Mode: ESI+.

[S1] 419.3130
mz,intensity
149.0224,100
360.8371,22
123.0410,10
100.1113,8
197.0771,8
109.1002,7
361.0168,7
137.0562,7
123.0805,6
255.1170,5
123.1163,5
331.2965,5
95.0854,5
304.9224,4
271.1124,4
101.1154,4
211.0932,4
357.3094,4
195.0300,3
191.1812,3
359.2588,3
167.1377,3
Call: Tentatively Diisononyl phthalate, CC(C)CCCCCCOC(=O)c1ccccc1C(=O)OCCCCCCC(C)C or a related isomer (C26H42O4, [M+H]+). Elutes at 5118 s.
Candidates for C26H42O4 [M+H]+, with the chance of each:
- Diisononyl phthalate, CC(C)CCCCCCOC(=O)c1ccccc1C(=O)OCCCCCCC(C)C: 0.50
- something else: 0.50
Peak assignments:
- 95.0854 C7H11+
- 109.1002 C8H13+
- 123.0805 C8H11O+
- 123.1163 C9H15+
- 149.0224 C8H5O3+
- 331.2965 C23H39O+ (C3H4O3 lost)

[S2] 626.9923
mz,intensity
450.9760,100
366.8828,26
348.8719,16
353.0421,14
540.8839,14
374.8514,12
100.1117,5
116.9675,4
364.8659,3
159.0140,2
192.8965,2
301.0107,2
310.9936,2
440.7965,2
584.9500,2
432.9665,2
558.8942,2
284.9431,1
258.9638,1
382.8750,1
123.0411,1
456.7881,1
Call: Reads as inorganic or metal-containing ion. Elutes at 5091 s.

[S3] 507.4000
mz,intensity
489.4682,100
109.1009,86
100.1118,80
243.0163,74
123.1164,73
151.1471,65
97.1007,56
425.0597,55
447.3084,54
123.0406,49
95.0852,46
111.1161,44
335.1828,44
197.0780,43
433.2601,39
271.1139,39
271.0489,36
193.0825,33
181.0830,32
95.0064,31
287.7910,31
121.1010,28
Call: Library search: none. No confident formula. Fragments with one fitting formula: 151.1471 C11H19+, 123.1164 C9H15+, 121.1010 C9H13+, 111.1161 C8H15+, 109.1009 C8H13+, 100.1118 C6H14N+, 97.1007 C7H13+, 95.0852 C7H11+. Elutes at 5074 s.

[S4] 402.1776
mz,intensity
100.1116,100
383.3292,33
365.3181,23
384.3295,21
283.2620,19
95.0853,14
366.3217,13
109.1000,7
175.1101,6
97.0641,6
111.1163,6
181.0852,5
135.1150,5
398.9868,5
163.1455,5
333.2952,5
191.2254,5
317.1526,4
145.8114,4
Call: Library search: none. No confident formula. Fragments with one fitting formula: 111.1163 C8H15+, 109.1000 C8H13+, 100.1116 C6H14N+, 95.0853 C7H11+. Elutes at 5066 s.

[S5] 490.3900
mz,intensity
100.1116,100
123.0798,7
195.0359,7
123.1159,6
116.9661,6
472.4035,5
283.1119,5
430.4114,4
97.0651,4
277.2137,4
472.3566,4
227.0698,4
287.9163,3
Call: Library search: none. Formula candidates: C27H56NO4S+, score 0.33. Fragments with one fitting formula: 123.1159 C9H15+, 123.0798 C8H11O+, 100.1116 C6H14N+. Elutes at 5039 s.

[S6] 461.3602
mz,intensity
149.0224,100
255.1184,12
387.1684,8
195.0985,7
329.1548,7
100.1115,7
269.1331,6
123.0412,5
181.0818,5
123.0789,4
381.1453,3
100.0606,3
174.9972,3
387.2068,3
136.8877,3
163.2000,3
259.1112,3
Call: Ion C29H49O4+, likely [M+H]+ of C29H48O4; structure open. Class: Benzene and substituted derivatives. This scan alone may not settle the call. Elutes at 5080 s.
Candidates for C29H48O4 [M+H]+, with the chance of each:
- 1-O-decyl 2-O-undecyl benzene-1,2-dicarboxylate, CCCCCCCCCCCOC(=O)c1ccccc1C(=O)OCCCCCCCCCC: 0.13
- 2-henicosoxycarbonylbenzoic acid, CCCCCCCCCCCCCCCCCCCCCOC(=O)c1ccccc1C(=O)O: 0.08
- something else: 0.79
Peak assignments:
- 149.0224 C8H5O3+

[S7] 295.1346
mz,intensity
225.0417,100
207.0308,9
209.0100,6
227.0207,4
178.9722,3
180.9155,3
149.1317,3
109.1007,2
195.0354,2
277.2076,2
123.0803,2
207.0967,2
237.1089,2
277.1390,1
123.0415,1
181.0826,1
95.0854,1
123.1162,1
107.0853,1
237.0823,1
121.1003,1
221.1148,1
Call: Reads as siloxane background ion. Elutes at 5113 s.

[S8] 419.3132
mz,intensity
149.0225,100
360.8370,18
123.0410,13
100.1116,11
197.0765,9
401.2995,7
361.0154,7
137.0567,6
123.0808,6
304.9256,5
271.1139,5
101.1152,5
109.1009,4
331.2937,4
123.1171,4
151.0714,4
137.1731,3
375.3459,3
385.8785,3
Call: Tentatively Diisononyl phthalate, CC(C)CCCCCCOC(=O)c1ccccc1C(=O)OCCCCCCC(C)C or a related isomer (C26H42O4, [M+H]+). Elutes at 5048 s.
Candidates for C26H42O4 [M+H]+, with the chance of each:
- Diisononyl phthalate, CC(C)CCCCCCOC(=O)c1ccccc1C(=O)OCCCCCCC(C)C: 0.51
- something else: 0.49
Peak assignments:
- 109.1009 C8H13+
- 123.0808 C8H11O+
- 149.0225 C8H5O3+

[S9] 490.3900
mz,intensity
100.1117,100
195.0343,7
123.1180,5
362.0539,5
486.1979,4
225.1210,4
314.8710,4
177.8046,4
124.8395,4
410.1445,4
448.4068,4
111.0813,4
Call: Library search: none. Formula candidates: C27H56NO4S+, score 0.13. Fragments with one fitting formula: 100.1117 C6H14N+. Elutes at 5107 s.

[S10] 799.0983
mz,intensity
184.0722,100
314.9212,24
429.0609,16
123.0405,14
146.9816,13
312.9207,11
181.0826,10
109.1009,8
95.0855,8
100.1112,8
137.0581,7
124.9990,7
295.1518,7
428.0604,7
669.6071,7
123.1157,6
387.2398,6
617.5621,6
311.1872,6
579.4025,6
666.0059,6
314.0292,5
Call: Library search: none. No confident formula. Fragments with one fitting formula: 123.1157 C9H15+, 109.1009 C8H13+, 100.1112 C6H14N+, 95.0855 C7H11+. Elutes at 5122 s.

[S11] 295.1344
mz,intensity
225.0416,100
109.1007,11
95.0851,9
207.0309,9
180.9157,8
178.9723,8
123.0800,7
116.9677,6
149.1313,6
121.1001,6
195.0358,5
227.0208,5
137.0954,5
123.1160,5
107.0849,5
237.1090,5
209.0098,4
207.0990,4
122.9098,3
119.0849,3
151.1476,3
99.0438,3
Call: Reads as siloxane background ion. Elutes at 5046 s.

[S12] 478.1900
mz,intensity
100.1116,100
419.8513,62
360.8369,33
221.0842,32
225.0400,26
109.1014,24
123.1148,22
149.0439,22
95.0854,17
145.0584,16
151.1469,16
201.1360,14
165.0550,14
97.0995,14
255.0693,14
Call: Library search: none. No confident formula. Fragments with one fitting formula: 151.1469 C11H19+, 109.1014 C8H13+, 100.1116 C6H14N+, 95.0854 C7H11+. Elutes at 5108 s.

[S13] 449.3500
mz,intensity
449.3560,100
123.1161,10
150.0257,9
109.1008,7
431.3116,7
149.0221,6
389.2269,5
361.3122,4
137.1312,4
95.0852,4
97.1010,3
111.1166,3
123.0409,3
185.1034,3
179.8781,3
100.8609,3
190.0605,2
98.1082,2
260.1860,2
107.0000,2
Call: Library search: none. No confident formula. Fragments with one fitting formula: 137.1312 C10H17+, 123.1161 C9H15+, 111.1166 C8H15+, 109.1008 C8H13+, 97.1010 C7H13+, 95.0852 C7H11+. Elutes at 5119 s.

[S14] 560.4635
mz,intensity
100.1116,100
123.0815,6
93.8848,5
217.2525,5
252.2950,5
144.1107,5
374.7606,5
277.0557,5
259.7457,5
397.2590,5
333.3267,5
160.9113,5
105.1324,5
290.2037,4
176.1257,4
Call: Ion formula probably C35H62NO4+. Elutes at 5055 s.
Peak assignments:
- 100.1116 C6H14N+

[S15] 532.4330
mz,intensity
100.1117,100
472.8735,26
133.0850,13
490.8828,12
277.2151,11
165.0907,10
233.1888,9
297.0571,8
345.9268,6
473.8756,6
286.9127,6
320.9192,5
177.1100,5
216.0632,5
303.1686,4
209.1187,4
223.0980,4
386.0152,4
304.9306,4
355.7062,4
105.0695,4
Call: Ion formula probably C33H58NO4+. This scan alone may not settle the call. Elutes at 5094 s.
Peak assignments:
- 100.1117 C6H14N+
- 165.0907 C10H13O2+
- 233.1888 C16H25O+
- 277.2151 C18H29O2+

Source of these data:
Source: Mus musculus
Instrument: LTQ Orbitrap Velos
Preparation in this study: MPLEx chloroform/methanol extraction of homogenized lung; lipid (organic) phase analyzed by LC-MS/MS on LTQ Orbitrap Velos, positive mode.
Time: 7 days
Method: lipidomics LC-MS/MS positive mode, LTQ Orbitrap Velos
Material: lung
Study: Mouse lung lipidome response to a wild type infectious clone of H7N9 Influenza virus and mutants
Keywords: omics, lipidomics, H7N9
MassIVE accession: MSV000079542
